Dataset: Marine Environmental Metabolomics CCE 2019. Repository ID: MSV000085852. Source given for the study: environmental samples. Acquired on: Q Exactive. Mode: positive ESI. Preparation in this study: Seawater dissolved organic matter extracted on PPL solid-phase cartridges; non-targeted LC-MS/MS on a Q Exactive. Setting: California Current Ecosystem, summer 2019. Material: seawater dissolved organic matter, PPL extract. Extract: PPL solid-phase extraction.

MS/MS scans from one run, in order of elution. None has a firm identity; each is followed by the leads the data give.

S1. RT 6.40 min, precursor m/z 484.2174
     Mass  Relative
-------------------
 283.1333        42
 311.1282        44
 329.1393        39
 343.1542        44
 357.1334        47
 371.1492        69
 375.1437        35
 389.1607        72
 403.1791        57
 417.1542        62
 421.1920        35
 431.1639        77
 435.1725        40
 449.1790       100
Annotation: Likely formula C23H30O10 ([M+NH4]+, ion C23H34NO10+).

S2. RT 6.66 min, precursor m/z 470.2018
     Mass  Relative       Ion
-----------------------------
 297.1125        52
 315.1233        73
 329.1392        58 C19H21O5+
 343.1177        57 C19H19O6+
 357.1331        63 C20H21O6+
 357.1711        53 C21H25O5+
 361.1258        51
 375.1438        87 C20H23O7+ (loss of C2H9NO3)
 389.1575        56
 403.1330        79
 407.1681        52
 417.1970        62
 421.1435        79
 435.1564       100
Annotation: Likely formula C22H28O10 ([M+NH4]+, ion C22H32NO10+).

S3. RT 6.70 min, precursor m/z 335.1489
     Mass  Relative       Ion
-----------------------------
 119.0858        45  C9H11+
 157.1012        45
 173.0959        43
 187.1117        43 C13H15O+
 215.1066        54 C14H15O2+
 229.1221        64 C15H17O2+
 243.1376        48 C16H19O2+ (loss of C2H4O4)
 257.1174        47 C16H17O3+ (loss of C2H6O3)
 271.1330        49 C17H19O3+ (loss of CH2O2 + H2O)
 275.1280        49 C16H19O4+ (loss of C2H4O2)
 289.1436        60 C17H21O4+ (loss of CH2O2)
 317.1385        72 C18H21O5+ (loss of H2O)
 317.1748        67
 335.1482       100 C18H23O6+ precursor
Annotation: Likely formula C18H22O6 ([M+H]+, ion C18H23O6+).

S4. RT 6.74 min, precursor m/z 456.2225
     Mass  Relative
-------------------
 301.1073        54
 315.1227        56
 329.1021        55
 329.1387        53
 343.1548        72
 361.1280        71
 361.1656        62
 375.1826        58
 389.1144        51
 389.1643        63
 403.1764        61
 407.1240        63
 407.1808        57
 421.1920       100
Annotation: Likely formula C22H30O9 ([M+NH4]+, ion C22H34NO9+).

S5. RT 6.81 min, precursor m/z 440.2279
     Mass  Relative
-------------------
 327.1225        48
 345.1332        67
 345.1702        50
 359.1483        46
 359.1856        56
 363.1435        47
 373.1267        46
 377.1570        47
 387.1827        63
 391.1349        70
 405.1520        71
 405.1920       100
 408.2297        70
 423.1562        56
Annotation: Likely formula C22H30O8 ([M+NH4]+, ion C22H34NO8+).

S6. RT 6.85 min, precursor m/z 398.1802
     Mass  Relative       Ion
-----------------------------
 275.1278        46 C16H19O4+
 285.1125        44 C17H17O4+
 303.1227        86 C17H19O5+ (loss of C2H9NO3)
 303.1590        50 C18H23O4+ (loss of CH5NO4)
 317.1378        45
 317.1747        52
 321.1332        50 C17H21O6+ (loss of C2H7NO2)
 331.1171        54 C18H19O6+ (loss of CH9NO2)
 335.1482        50
 345.1697        66
 349.1280        81 C18H21O7+ (loss of CH7NO)
 363.1425        86
 363.1811       100
 381.1537        91
Annotation: Likely formula C19H24O8 ([M+NH4]+, ion C19H28NO8+).

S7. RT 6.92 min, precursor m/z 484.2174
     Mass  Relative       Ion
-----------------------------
 297.1122        49
 311.1279        57
 329.1387        58
 343.1539        56 C20H23O5+
 357.1332        76 C20H21O6+
 371.1476        79
 375.1440        58 C20H23O7+
 389.1601        92 C21H25O7+ (loss of C2H9NO3)
 403.1758        54 C22H27O7+ (loss of CH7NO3)
 417.1529        90
 431.1584        50
 435.1671        80 C22H27O9+ (loss of CH7NO)
 449.1779       100
 467.1872        52
Annotation: Likely formula C23H30O10 ([M+NH4]+, ion C23H34NO10+).

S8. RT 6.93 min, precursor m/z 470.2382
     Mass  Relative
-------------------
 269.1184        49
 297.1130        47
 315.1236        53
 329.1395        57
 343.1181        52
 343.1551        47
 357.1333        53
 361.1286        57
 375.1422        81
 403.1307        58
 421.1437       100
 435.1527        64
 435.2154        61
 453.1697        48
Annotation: Composition C23H36NO9+; not identified further. Much of the strong signal is not assigned to this ion.

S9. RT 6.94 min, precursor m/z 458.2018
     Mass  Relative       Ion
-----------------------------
 243.1018        52 C15H15O3+
 257.1172        53
 285.1129        62
 303.1232        77
 331.1177        80 C18H19O6+
 345.1334        78 C19H21O6+
 349.1286        64 C18H21O7+
 359.1127        53 C19H19O7+ (loss of C2H13NO3)
 363.1441        91 C19H23O7+ (loss of C2H9NO3)
 377.1193        61
 381.1548        57 C19H25O8+ (loss of C2H7NO2)
 391.1347        94
 409.1470       100
 423.1593        79
Annotation: Composition C21H32NO10+; not identified further.

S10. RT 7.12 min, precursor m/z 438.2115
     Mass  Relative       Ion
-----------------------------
 283.1335        34
 297.1487        42 C19H21O3+
 311.1279        30 C19H19O4+
 315.1596        30 C19H23O4+
 325.1438        37 C20H21O4+
 343.1543        56 C20H23O5+ (loss of C2H9NO3)
 357.1696        45 C21H25O5+ (loss of CH7NO3)
 361.1645        35 C20H25O6+ (loss of C2H7NO2)
 371.1490        49 C21H23O6+ (loss of CH9NO2)
 375.1816        48 C21H27O6+ (loss of CH5NO2)
 385.1609        41
 389.1620        51 C21H25O7+ (loss of CH7NO)
 403.1734       100
 421.1878        66 C22H29O8+ (loss of NH3)
Annotation: Likely formula C22H28O8 ([M+NH4]+, ion C22H32NO8+).

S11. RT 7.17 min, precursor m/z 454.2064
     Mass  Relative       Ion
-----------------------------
 299.1281        55
 313.1434        41 C19H21O4+
 327.1227        52 C19H19O5+
 341.1379        55 C20H21O5+
 341.1753        44 C21H25O4+
 359.1489        84 C20H23O6+ (loss of C2H9NO3)
 377.1594        55 C20H25O7+ (loss of C2H7NO2)
 387.1393        60
 391.1730        51
 401.2032        50
 405.1521        94
 419.1617       100
 419.2095        64
 437.1776        70
Annotation: Composition C22H32NO9+; not identified further. This scan alone may not settle the call.

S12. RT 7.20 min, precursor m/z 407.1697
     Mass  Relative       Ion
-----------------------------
 171.1167        33 C13H15+
 227.1072        37 C15H15O2+
 241.1218        45
 269.1175        48 C17H17O3+
 269.1532        36 C18H21O2+
 283.1331        41 C18H19O3+
 283.1696        33 C19H23O2+
 301.1441        31 C18H21O4+
 315.1231        40 C18H19O5+ (loss of C3H8O3)
 315.1599        33 C19H23O4+ (loss of C2H4O4)
 329.1384        46 C19H21O5+ (loss of C2H6O3)
 389.1517        34
 389.2046        32
 407.1696       100 C21H27O8+ precursor
Annotation: Likely formula C21H26O8 ([M+H]+, ion C21H27O8+).

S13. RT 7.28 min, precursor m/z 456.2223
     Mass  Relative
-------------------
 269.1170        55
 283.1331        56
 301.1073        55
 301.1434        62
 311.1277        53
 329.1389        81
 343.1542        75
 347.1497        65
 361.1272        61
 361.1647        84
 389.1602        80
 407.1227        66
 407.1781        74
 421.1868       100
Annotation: Likely formula C22H30O9 ([M+NH4]+, ion C22H34NO9+).

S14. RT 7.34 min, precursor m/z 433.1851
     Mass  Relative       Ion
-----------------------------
 107.0859        91  C8H11+
 133.1008        68 C10H13+
 135.0806        68 C9H11O+
 255.1383        81 C17H19O2+
 269.1177        95 C17H17O3+
 269.1527        68
 279.1381        68 C19H19O2+
 297.1486        94 C19H21O3+
 311.1653        77 C20H23O3+
 325.1433        84 C20H21O4+
 339.1596        76 C21H23O4+ (loss of C2H6O4)
 357.1707       100 C21H25O5+ (loss of C2H4O3)
 385.1671        77 C22H25O6+ (loss of CH4O2)
 417.1924        94
Annotation: Tentative composition C23H29O8+.

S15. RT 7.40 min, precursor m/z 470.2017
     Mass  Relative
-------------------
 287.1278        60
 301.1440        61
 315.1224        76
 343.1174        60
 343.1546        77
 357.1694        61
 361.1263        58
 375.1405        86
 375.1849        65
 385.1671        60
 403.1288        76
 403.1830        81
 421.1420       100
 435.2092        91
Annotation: Likely formula C22H28O10 ([M+NH4]+, ion C22H32NO10+).

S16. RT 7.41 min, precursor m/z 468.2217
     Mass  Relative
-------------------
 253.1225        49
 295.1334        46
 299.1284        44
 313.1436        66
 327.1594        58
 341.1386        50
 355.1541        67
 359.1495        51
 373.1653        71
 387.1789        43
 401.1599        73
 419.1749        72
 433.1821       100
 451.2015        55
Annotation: Composition C23H34NO9+; not identified further.

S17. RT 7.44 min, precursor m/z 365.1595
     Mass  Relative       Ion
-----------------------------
 171.1168        54 C13H15+
 199.1120        52 C14H15O+
 217.1219        55
 227.1074        71 C15H15O2+
 241.1223        50 C16H17O2+
 245.1171        59 C15H17O3+
 259.1324        55 C16H19O3+
 273.1129        58 C16H17O4+ (loss of C3H8O3)
 287.1282        82 C17H19O4+ (loss of C2H6O3)
 301.1801        51
 305.1391        51 C17H21O5+ (loss of C2H4O2)
 333.1335        54 C18H21O6+ (loss of CH4O)
 347.1860        65
 365.1586       100 C19H25O7+ precursor
Annotation: Likely formula C19H24O7 ([M+H]+, ion C19H25O7+).

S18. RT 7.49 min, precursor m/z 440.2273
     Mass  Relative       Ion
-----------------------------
 285.1489        52
 313.1436        54 C19H21O4+
 327.1595        70 C20H23O4+
 345.1328        65 C19H21O6+ (loss of C3H13NO2)
 345.1700        79 C20H25O5+ (loss of C2H9NO3)
 359.1861        59 C21H27O5+ (loss of CH7NO3)
 363.1429        59
 373.1657        73 C21H25O6+ (loss of CH9NO2)
 387.1799        58 C22H27O6+ (loss of 2 H2O + NH3)
 391.1373        70
 391.1764        85 C21H27O7+ (loss of CH7NO)
 405.1519        62
 405.1962       100
 423.2027        56 C22H31O8+ (loss of NH3)
Annotation: Likely formula C22H30O8 ([M+NH4]+, ion C22H34NO8+).

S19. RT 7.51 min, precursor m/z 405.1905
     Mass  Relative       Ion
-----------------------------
 119.0860        41  C9H11+
 201.0912        40 C13H13O2+
 211.1119        36 C15H15O+
 215.1061        39
 225.1274        37 C16H17O+
 239.1071        38 C16H15O2+
 281.1535        39 C19H21O2+
 295.1329        36 C19H19O3+
 299.1641        37 C19H23O3+
 313.1441        36 C19H21O4+ (loss of C3H8O3)
 327.1591        64 C20H23O4+ (loss of C2H6O3)
 341.1753        42 C21H25O4+ (loss of CH2O2 + H2O)
 387.1807        49 C22H27O6+ (loss of H2O)
 405.1918       100 C22H29O7+ precursor
Annotation: Likely formula C22H28O7 ([M+H]+, ion C22H29O7+).

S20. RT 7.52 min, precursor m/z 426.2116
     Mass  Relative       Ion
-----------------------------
 271.1330        48
 285.1488        47 C18H21O3+
 299.1283        45 C18H19O4+
 313.1437        45 C19H21O4+
 317.1388        45 C18H21O5+
 331.1543        76 C19H23O5+ (loss of C2H9NO3)
 345.1700        39 C20H25O5+ (loss of CH7NO3)
 349.1651        39 C19H25O6+ (loss of C2H7NO2)
 359.1494        63 C20H23O6+ (loss of CH9NO2)
 363.1808        36 C20H27O6+ (loss of CH5NO2)
 373.1621        34
 377.1615        74 C20H25O7+ (loss of CH7NO)
 391.1742       100
 409.1897        48
Annotation: Likely formula C21H28O8 ([M+NH4]+, ion C21H32NO8+).

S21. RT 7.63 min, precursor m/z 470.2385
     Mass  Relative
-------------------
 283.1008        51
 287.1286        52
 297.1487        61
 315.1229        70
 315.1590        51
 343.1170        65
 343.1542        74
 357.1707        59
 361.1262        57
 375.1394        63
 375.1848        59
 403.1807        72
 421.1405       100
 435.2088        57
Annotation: Composition C23H36NO9+; not identified further. Much of the strong signal is not assigned to this ion.

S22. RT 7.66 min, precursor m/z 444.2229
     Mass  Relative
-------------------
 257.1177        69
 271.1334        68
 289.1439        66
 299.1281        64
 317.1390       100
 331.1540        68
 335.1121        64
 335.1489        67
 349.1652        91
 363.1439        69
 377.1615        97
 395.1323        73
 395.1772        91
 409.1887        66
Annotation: Likely formula C21H30O9 ([M+NH4]+, ion C21H34NO9+).

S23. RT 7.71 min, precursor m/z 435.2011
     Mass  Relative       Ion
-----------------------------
 157.1014        64
 173.0955        56
 227.1067        54 C15H15O2+
 241.1229        51 C16H17O2+
 251.1426        60
 255.1385        57 C17H19O2+
 269.1168        52 C17H17O3+
 297.1489        54 C19H21O3+
 311.1646        54 C20H23O3+
 339.1594        54 C21H23O4+ (loss of C2H8O4)
 343.1538        74 C20H23O5+ (loss of C3H8O3)
 357.1702        58 C21H25O5+ (loss of C2H6O3)
 385.1670        65 C22H25O6+ (loss of CH6O2)
 417.1910       100 C23H29O7+ (loss of H2O)
Annotation: Likely formula C23H30O8 ([M+H]+, ion C23H31O8+).

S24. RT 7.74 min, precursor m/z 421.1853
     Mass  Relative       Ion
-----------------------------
 227.1072        28 C15H15O2+
 237.1279        30 C17H17O+
 241.1221        42 C16H17O2+
 255.1378        33 C17H19O2+
 269.1171        31 C17H17O3+
 283.1330        37 C18H19O3+
 297.1486        27 C19H21O3+
 311.1277        29 C19H19O4+
 325.1430        28 C20H21O4+ (loss of C2H8O4)
 329.1384        31 C19H21O5+ (loss of C3H8O3)
 343.1533        39
 389.1602        29 C21H25O7+ (loss of CH4O)
 403.1707        29
 421.1896       100 C22H29O8+ precursor
Annotation: Likely formula C22H28O8 ([M+H]+, ion C22H29O8+).

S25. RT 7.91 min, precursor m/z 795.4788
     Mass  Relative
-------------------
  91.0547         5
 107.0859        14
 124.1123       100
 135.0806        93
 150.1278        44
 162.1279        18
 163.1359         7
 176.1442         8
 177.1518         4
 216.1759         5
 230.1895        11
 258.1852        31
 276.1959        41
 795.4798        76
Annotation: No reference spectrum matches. Formula: undetermined. Fragments with one fitting formula: 162.1279 C11H16N+, 150.1278 C10H16N+, 124.1123 C8H14N+, 107.0859 C8H11+.

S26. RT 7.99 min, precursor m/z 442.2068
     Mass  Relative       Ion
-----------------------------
 227.1077        49 C15H15O2+
 245.1175        47 C15H17O3+
 255.1020        53
 287.1278        61
 297.1489        45 C19H21O3+
 315.1224        61 C18H19O5+
 333.1332        69 C18H21O6+
 347.1487        78 C19H23O6+ (loss of C2H9NO3)
 361.1280        49 C19H21O7+ (loss of C2H11NO2)
 365.1589        54
 375.1411        65
 375.1842        51
 393.1509       100
 407.1613        46
Annotation: Likely formula C21H28O9 ([M+NH4]+, ion C21H32NO9+).

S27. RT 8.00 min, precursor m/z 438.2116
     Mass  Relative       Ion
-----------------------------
 297.1485        37 C19H21O3+
 301.1436        37 C18H21O4+
 311.1276        46 C19H19O4+
 315.1594        43 C19H23O4+
 325.1435        41 C20H21O4+
 329.1384        52 C19H21O5+
 343.1537        71 C20H23O5+ (loss of C2H9NO3)
 361.1649        57 C20H25O6+ (loss of C2H7NO2)
 371.1487        51 C21H23O6+ (loss of CH9NO2)
 375.1801        46 C21H27O6+ (loss of CH5NO2)
 389.1595        93 C21H25O7+ (loss of CH7NO)
 403.1699       100
 403.2134        37
 421.1825        77
Annotation: Likely formula C22H28O8 ([M+NH4]+, ion C22H32NO8+).

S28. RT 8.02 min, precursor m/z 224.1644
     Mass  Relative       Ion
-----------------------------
 107.0856         2
 108.0813         2
 124.0758         2
 133.1008         2
 136.0756         2
 148.0761         2
 150.0909         4 C9H12NO+ (loss of C4H10O)
 152.1071         4 C9H14NO+ (loss of C4H8O)
 163.0989         4
 164.1065        23
 166.0947         2
 178.1213         5
 206.1539        67 C13H20NO+ (loss of H2O)
 224.1644       100 C13H22NO2+ precursor
Annotation: Likely formula C13H21NO2 ([M+H]+, ion C13H22NO2+).

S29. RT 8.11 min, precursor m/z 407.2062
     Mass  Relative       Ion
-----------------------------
 157.1008        64
 213.1273        67 C15H17O+
 227.1069        78 C15H15O2+
 241.1221        79 C16H17O2+
 255.1013        67
 269.1178       100
 269.1530        69
 297.1123        80
 297.1488        64 C19H21O3+
 301.1439        70 C18H21O4+
 311.1647        74 C20H23O3+ (loss of C2H8O4)
 329.1749        89 C20H25O4+ (loss of C2H6O3)
 357.1707        78 C21H25O5+ (loss of CH6O2)
 375.1408        79
Annotation: Likely formula C22H30O7 ([M+H]+, ion C22H31O7+). This scan alone may not settle the call.
